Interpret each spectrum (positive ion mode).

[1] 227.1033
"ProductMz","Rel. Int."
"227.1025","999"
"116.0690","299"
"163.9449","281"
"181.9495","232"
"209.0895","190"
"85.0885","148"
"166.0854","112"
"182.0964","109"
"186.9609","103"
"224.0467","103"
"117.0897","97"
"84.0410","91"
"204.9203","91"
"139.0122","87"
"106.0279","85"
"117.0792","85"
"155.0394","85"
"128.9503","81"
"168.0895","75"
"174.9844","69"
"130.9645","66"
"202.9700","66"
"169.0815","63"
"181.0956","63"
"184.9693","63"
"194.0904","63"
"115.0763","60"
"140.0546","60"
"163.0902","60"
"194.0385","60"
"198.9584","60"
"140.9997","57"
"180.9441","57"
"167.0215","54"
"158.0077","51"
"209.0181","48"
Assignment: Best ion formula, uncertain: C10H15N2O4+. Retention 35 s.

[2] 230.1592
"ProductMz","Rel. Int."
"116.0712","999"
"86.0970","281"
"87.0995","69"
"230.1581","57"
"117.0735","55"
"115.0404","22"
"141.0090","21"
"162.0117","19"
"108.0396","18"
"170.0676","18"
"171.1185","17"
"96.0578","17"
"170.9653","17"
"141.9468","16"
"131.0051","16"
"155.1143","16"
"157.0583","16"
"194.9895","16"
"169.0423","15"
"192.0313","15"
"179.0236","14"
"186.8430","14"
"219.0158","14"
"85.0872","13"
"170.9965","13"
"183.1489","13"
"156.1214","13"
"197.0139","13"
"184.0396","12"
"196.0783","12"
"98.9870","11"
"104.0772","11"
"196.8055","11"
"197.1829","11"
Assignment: C11H21N2O3+; most likely C11H20N2O3 as [M+H]+. No structure assigned. Likely class: Carboxylic acids and derivatives. What was isolated is the M+1 isotope of that ion. Retention 70 s.

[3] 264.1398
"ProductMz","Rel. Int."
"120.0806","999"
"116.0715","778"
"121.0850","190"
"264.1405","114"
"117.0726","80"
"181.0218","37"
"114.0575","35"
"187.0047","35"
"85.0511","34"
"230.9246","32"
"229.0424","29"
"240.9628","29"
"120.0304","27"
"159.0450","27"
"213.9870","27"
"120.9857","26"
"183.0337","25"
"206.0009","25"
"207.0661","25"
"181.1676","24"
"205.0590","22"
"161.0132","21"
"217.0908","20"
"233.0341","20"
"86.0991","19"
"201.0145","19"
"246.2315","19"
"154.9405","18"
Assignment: Low-mass fragments fit 120.0806 C8H10N+, 116.0715 C5H10NO2+. Retention 125 s.

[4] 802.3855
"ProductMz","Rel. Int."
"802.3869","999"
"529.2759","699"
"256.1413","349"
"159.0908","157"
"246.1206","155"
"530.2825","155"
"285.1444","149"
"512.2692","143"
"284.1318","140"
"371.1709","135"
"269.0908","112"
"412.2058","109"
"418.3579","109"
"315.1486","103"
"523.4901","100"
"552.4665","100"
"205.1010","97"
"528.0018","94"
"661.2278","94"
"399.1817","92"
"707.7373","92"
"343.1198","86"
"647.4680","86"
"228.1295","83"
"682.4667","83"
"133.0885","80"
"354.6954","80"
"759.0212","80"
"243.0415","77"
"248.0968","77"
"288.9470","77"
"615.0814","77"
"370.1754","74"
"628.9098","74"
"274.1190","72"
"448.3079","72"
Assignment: C40H52N9O9+; most likely C40H51N9O9 as [M+H]+. No structure assigned. This scan alone may not settle the call. Retention 211 s.
Peak assignments: 159.0908 = C10H11N2+; 205.1010 = C16H13+; 274.1190 = C14H16N3O3+; 802.3869 = C40H52N9O9+ (precursor)
Candidates for C40H51N9O9 [M+H]+, with the chance of each: CC(C)C(NC(=O)C(CCC(N)=O)NC(=O)C(Cc1c[nH]c2ccccc12)NC(=O)C1CCCN1C(=O)C(Cc1c[nH]c2ccccc12)NC(=O)C(N)CO)C(=O)O (in silico): 0.14; other: 0.86

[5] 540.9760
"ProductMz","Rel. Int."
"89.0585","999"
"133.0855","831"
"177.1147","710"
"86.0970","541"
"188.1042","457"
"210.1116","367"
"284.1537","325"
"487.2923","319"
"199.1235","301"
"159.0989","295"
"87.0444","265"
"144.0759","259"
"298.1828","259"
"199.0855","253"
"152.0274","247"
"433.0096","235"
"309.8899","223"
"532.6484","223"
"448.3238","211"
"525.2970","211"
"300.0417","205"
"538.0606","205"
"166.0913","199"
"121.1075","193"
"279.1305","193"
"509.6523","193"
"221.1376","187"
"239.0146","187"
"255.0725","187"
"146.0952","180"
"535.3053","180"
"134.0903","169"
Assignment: Low-mass fragments fit 144.0759 C5H10N3O2+, 89.0585 C4H9O2+, 87.0444 C4H7O2+, 86.0970 C5H12N+. Retention 223 s.

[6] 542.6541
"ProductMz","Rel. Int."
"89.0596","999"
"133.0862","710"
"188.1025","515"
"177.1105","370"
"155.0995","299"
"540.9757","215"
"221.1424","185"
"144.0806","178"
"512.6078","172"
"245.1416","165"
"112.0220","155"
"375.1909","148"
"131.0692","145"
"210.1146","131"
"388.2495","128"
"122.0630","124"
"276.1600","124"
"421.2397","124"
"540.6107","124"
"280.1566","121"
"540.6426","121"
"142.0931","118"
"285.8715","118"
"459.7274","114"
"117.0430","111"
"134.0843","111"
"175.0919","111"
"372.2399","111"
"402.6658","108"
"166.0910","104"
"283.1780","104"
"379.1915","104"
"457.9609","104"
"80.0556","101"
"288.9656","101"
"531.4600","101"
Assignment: Low-mass fragments fit 144.0806 C10H10N+, 89.0596 C4H9O2+. Retention 224 s.

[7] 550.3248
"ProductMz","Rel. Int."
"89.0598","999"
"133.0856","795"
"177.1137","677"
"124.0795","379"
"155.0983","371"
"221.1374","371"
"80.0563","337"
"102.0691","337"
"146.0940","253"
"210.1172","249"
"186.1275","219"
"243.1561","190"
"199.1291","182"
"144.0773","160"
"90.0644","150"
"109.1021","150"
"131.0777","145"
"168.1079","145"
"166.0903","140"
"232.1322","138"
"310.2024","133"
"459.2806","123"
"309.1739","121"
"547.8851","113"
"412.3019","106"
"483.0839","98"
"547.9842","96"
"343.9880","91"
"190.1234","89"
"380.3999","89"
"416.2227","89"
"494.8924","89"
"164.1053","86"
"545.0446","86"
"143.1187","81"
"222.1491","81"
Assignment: Best ion formula, uncertain: C26H48NO11+. This spectrum alone may not be enough to confirm it. Retention 225 s.
Peak assignments: 89.0598 = C4H9O2+; 109.1021 = C8H13+; 133.0856 = C6H13O3+; 186.1275 = C13H16N+; 190.1234 = C12H16NO+; 221.1374 = C10H21O5+; 222.1491 = C13H20NO2+; 232.1322 = C14H18NO2+; 310.2024 = C17H28NO4+; 412.3019 = C23H42NO5+; 459.2806 = C20H43O11+ (C6H5N lost)

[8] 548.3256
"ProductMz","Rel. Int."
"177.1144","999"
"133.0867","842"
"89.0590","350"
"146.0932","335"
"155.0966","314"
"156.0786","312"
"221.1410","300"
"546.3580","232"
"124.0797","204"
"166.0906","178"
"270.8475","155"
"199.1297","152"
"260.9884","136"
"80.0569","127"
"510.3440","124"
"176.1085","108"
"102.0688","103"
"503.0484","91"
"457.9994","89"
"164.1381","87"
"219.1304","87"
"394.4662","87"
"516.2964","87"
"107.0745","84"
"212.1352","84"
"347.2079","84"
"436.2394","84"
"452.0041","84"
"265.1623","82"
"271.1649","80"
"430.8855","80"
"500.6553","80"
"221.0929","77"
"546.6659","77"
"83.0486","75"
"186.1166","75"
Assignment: Low-mass fragments fit 164.1381 C6H18N3O2+, 89.0590 C4H9O2+. Retention 225 s.

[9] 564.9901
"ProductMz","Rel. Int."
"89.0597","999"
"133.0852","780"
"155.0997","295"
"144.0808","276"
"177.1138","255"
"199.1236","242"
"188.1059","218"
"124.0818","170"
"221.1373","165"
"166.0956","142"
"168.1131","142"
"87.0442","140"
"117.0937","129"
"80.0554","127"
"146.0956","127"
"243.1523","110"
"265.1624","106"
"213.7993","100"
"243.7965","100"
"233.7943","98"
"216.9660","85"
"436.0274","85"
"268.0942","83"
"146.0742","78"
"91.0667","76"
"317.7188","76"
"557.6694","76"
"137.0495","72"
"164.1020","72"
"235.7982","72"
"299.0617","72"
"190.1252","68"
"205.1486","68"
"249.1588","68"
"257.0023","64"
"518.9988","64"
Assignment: Low-mass fragments fit 144.0808 C10H10N+, 89.0597 C4H9O2+, 87.0442 C4H7O2+. Retention 226 s.

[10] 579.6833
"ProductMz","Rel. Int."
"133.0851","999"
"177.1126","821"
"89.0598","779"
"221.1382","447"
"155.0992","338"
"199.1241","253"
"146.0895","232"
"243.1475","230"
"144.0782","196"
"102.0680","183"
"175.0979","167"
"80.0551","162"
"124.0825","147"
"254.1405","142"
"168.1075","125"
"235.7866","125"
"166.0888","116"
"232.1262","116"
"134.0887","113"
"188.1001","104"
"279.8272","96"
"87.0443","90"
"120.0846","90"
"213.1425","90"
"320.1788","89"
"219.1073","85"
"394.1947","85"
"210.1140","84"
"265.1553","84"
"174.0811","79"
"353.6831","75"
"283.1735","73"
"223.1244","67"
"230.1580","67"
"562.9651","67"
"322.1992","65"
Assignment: Low-mass fragments fit 89.0598 C4H9O2+, 87.0443 C4H7O2+. Retention 228 s.

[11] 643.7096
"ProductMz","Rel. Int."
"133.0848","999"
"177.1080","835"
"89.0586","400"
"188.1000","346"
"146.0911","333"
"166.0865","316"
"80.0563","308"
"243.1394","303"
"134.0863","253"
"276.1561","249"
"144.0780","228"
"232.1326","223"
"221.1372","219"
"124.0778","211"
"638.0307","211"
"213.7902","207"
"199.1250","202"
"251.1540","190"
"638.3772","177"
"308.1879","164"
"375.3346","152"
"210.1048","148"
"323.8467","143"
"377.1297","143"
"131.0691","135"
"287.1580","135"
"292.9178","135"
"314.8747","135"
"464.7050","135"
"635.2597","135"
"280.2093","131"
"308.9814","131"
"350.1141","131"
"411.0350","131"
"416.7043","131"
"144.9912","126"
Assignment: Low-mass fragments fit 146.0911 C5H12N3O2+, 89.0586 C4H9O2+. Retention 232 s.

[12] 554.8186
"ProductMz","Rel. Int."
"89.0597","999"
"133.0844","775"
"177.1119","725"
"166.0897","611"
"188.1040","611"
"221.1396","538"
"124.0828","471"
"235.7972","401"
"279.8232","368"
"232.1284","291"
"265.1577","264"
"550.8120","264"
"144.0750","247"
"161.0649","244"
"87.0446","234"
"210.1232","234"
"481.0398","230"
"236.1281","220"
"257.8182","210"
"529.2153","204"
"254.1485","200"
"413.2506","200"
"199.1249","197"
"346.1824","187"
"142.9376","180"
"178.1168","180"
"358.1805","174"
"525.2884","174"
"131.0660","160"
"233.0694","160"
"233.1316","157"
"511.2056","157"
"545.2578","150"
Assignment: Low-mass fragments fit 89.0597 C4H9O2+, 87.0446 C4H7O2+. Retention 238 s.

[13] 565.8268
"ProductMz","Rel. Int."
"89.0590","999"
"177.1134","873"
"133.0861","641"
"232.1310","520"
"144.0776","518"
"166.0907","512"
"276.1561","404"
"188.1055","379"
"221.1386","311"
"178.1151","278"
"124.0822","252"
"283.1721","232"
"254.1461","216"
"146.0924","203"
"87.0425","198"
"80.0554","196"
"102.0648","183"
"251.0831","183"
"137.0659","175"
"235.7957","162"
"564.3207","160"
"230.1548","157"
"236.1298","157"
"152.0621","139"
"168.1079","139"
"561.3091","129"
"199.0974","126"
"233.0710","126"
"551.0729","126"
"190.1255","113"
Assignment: Low-mass fragments fit 102.0648 C3H8N3O+, 89.0590 C4H9O2+. Retention 239 s.

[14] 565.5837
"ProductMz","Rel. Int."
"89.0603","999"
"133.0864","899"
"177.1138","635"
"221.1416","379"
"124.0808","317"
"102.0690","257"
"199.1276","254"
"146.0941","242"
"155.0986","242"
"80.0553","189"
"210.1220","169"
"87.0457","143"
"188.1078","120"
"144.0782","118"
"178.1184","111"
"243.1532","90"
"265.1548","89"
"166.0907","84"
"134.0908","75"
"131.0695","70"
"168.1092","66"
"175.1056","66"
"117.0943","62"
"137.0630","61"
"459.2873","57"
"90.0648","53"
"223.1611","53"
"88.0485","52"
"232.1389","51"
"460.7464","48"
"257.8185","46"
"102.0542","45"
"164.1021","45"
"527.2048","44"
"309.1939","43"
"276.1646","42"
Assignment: Low-mass fragments fit 133.0864 C6H13O3+, 89.0603 C4H9O2+. Retention 239 s.

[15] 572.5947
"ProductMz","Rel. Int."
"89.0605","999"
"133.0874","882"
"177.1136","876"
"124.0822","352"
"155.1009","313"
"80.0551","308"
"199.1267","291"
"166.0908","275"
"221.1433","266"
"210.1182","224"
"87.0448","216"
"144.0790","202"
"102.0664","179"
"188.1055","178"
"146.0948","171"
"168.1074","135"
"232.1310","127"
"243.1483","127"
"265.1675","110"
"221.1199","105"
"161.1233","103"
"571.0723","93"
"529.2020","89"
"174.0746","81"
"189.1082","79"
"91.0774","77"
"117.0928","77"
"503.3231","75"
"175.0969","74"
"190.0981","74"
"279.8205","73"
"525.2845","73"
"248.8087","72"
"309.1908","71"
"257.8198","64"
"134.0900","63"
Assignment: Low-mass fragments fit 89.0605 C4H9O2+, 87.0448 C4H7O2+. Retention 240 s.

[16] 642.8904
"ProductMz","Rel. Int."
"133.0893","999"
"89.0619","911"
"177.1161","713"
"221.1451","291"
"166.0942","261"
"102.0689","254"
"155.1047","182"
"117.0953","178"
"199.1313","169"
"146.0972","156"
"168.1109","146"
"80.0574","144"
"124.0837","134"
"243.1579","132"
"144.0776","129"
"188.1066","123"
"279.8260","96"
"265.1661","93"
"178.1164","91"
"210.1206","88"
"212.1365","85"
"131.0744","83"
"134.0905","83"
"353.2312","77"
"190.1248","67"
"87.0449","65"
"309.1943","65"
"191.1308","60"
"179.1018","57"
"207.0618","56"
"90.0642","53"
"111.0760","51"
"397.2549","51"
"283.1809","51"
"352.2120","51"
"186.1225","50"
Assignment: Low-mass fragments fit 146.0972 C10H12N+, 87.0449 C4H7O2+. Retention 245 s.

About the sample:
Sample origin: Homo sapiens
Mass spectrometer: impact
Run details: material: feces; clinical group: healthy; method: C18 reverse phase, ESI positive, Maxis Impact HD; time: day 0; extract: ethanol-water (9:1)
Study: Malawi Legume Study
